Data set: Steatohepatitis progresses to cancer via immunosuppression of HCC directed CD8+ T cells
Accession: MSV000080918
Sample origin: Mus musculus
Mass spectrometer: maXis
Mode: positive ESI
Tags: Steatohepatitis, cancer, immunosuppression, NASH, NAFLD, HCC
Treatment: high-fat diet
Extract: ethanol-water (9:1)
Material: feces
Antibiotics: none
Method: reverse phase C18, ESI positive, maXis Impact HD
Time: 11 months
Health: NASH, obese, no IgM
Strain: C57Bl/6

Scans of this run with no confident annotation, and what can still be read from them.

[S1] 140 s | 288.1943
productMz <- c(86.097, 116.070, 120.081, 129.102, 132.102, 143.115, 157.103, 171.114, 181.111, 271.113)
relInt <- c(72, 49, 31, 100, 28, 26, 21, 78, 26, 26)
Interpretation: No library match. Formula: undetermined. Small ions: 116.070 C5H10NO2+, 86.097 C5H12N+. Often a marker: 86.097 (leucine or isoleucine immonium); isomers are possible.

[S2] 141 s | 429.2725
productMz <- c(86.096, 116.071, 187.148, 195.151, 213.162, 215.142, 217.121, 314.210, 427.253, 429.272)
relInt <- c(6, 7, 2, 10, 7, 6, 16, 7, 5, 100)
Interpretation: Likely formula C20H36N4O6 ([M+H]+, ion C20H37N4O6+). Estimated probability 0.81.
Assigned peaks: 429.272 = precursor | 314.210 = C15H28N3O4+ | 217.121 = C9H17N2O4+ | 213.162 = C11H21N2O2+ | 195.151 = C11H19N2O+ | 187.148 = C14H19+ | 116.071 = C5H10NO2+ | 86.096 = C5H12N+

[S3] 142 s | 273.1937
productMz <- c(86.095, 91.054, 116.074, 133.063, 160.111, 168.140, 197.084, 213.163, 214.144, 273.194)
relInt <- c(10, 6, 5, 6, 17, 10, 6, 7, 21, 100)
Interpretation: Likely formula C12H24N4O3 ([M+H]+, ion C12H25N4O3+). Likely class: Carboxylic acids and derivatives. This scan alone may not settle the call. Estimated probability 0.92.
Ranked candidates for C12H24N4O3 [M+H]+: CCC(C)C(NC(=O)CCCCNC(=N)N)C(=O)O (in silico) 0.11 | CC(C)CC(NC(=O)CCCCNC(=N)N)C(=O)O (in silico) 0.07 | none of these 0.82
Assigned peaks: 273.194 = precursor | 214.144 = C11H20NO3+ | 213.163 = C11H21N2O2+ | 168.140 = C10H18NO+ | 133.063 = C4H9N2O3+ | 91.054 = C7H7+ | 86.095 = C5H12N+

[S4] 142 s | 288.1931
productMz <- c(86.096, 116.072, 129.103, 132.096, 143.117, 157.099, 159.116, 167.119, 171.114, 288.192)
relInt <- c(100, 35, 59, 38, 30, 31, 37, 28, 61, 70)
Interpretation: Likely formula C13H25N3O4 ([M+H]+, ion C13H26N3O4+). This scan alone may not settle the call. Estimated probability 0.72.
Ranked candidates for C13H25N3O4 [M+H]+: Gly-Ile-Val, CCC(C)C(NC(=O)CN)C(=O)NC(C(=O)O)C(C)C 0.12 | Val-Gly-Ile, CCC(C)C(NC(=O)CNC(=O)C(N)C(C)C)C(=O)O 0.07 | Gly-Val-Ile, CCC(C)C(NC(=O)C(NC(=O)CN)C(C)C)C(=O)O 0.04 | Ile-Gly-Val, CCC(C)C(N)C(=O)NCC(=O)NC(C(=O)O)C(C)C 0.03 | Val-Gly-Leu, CC(C)CC(NC(=O)CNC(=O)C(N)C(C)C)C(=O)O 0.03 | none of these 0.71
Assigned peaks: 288.192 = precursor | 171.114 = C8H15N2O2+ | 167.119 = C9H15N2O+ | 159.116 = C12H15+ | 157.099 = C7H13N2O2+ | 143.117 = C7H15N2O+ | 129.103 = C6H13N2O+ | 116.072 = C5H10NO2+ | 86.096 = C5H12N+

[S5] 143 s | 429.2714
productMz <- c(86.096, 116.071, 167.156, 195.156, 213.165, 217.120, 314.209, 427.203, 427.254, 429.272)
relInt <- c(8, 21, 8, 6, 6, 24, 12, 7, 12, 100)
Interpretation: Best ion formula, uncertain: C20H37N4O6+. Estimated probability 0.61.
Assigned peaks: 429.272 = precursor | 314.209 = C15H28N3O4+ | 217.120 = C9H17N2O4+ | 213.165 = C16H21+ | 167.156 = C10H19N2+ | 116.071 = C5H10NO2+ | 86.096 = C5H12N+

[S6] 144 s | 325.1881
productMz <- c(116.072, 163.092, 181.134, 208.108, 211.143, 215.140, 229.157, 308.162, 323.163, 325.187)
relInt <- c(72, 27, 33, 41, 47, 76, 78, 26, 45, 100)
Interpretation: Best ion formula, uncertain: C15H25N4O4+. Another ion of the same compound would help confirm this. Estimated probability 0.54.
Assigned peaks: 325.187 = precursor | 308.162 = C15H22N3O4+ | 229.157 = C11H21N2O3+ | 215.140 = C10H19N2O3+ | 208.108 = C10H14N3O2+ | 181.134 = C10H17N2O+ | 116.072 = C5H10NO2+

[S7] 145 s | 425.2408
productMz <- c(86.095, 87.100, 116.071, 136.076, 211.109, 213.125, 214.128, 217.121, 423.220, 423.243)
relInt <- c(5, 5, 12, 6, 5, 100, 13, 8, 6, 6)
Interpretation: Best ion formula, uncertain: C20H33N4O6+. This scan alone may not settle the call. Estimated probability 0.81.
Assigned peaks: 213.125 = C10H17N2O3+ | 211.109 = C10H15N2O3+ | 136.076 = C8H10NO+ | 116.071 = C5H10NO2+ | 86.095 = C5H12N+

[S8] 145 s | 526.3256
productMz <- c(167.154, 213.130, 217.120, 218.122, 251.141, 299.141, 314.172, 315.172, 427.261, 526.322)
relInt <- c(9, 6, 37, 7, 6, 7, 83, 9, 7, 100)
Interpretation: Likely formula C25H43N5O7 ([M+H]+, ion C25H44N5O7+). This scan alone may not settle the call. Estimated probability 0.85.
Ranked candidates for C25H43N5O7 [M+H]+: CCC(C)C(NC(=O)C(N)C(C)C)C(=O)N1CCCC1C(=O)N1CCCC1C(=O)NC(C(=O)O)C(C)O (in silico) 0.08 | CC(C)CC(NC(=O)C(N)C(C)C)C(=O)N1CCCC1C(=O)N1CCCC1C(=O)NC(C(=O)O)C(C)O (in silico) 0.06 | none of these 0.86
Assigned peaks: 526.322 = precursor | 314.172 = C14H24N3O5+ | 251.141 = C13H19N2O3+ | 217.120 = C9H17N2O4+ | 213.130 = C15H17O+ | 167.154 = C10H19N2+

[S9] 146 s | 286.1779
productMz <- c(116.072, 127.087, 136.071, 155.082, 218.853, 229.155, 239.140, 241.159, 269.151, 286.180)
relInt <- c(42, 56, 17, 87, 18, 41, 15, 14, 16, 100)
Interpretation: Likely formula C13H23N3O4 ([M+H]+, ion C13H24N3O4+). This scan alone may not settle the call. Estimated probability 0.78.
Assigned peaks: 286.180 = precursor | 269.151 = C13H21N2O4+ | 239.140 = C12H19N2O3+ | 229.155 = C11H21N2O3+ | 155.082 = C7H11N2O2+ | 136.071 = C3H10N3O3+ | 127.087 = C6H11N2O+ | 116.072 = C5H10NO2+

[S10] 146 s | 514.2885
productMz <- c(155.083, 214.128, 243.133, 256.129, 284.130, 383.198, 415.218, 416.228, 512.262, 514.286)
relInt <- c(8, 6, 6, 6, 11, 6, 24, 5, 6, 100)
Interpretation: Likely formula C23H39N5O8 ([M+H]+, ion C23H40N5O8+). This scan alone may not settle the call. Estimated probability 0.89.
Assigned peaks: 514.286 = precursor | 415.218 = C18H31N4O7+ | 256.129 = C11H18N3O4+ | 155.083 = C7H11N2O2+

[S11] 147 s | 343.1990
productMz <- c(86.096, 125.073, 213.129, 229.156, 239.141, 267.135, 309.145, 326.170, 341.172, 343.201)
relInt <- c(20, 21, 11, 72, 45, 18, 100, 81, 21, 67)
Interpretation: Likely formula C15H26N4O5 ([M+H]+, ion C15H27N4O5+). Estimated probability 0.95.
Assigned peaks: 343.201 = precursor | 326.170 = C15H24N3O5+ | 267.135 = C13H19N2O4+ | 239.141 = C12H19N2O3+ | 229.156 = C11H21N2O3+ | 125.073 = C6H9N2O+ | 86.096 = C5H12N+

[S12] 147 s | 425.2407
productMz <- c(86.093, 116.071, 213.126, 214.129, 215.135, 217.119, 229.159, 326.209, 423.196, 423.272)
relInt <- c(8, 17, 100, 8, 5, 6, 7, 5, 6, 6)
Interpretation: Best ion formula, uncertain: C20H33N4O6+. This scan alone may not settle the call. Estimated probability 0.80.
Assigned peaks: 326.209 = C16H28N3O4+ | 229.159 = C16H21O+ | 217.119 = C9H17N2O4+ | 116.071 = C5H10NO2+

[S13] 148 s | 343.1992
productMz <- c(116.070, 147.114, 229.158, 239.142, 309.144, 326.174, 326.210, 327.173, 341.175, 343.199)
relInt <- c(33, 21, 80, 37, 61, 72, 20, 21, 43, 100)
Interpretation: Likely formula C15H26N4O5 ([M+H]+, ion C15H27N4O5+). This scan alone may not settle the call. Estimated probability 0.89.
Assigned peaks: 343.199 = precursor | 326.174 = C15H24N3O5+ | 239.142 = C12H19N2O3+ | 147.114 = C6H15N2O2+ | 116.070 = C5H10NO2+

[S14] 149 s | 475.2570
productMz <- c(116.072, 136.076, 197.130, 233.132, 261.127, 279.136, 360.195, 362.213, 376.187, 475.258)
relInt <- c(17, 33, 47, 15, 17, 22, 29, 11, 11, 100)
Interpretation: Likely formula C24H34N4O6 ([M+H]+, ion C24H35N4O6+). This scan alone may not settle the call. Estimated probability 0.93.
Ranked candidates for C24H34N4O6 [M+H]+: CC(C)C(N)C(=O)N1CCCC1C(=O)NC(Cc1ccc(O)cc1)C(=O)N1CCCC1C(=O)O (in silico) 0.20 | none of these 0.80
Assigned peaks: 475.258 = precursor | 376.187 = C19H26N3O5+ | 360.195 = C19H26N3O4+ | 279.136 = C14H19N2O4+ | 233.132 = C18H17+ | 197.130 = C10H17N2O2+ | 136.076 = C8H10NO+ | 116.072 = C5H10NO2+

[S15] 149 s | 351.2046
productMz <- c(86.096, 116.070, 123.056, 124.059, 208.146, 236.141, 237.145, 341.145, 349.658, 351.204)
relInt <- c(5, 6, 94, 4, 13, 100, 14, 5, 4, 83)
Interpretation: Best ion formula, uncertain: C17H27N4O4+. Estimated probability 0.54.
Assigned peaks: 351.204 = precursor | 236.141 = C12H18N3O2+ | 208.146 = C11H18N3O+ | 123.056 = C6H7N2O+ | 86.096 = C5H12N+
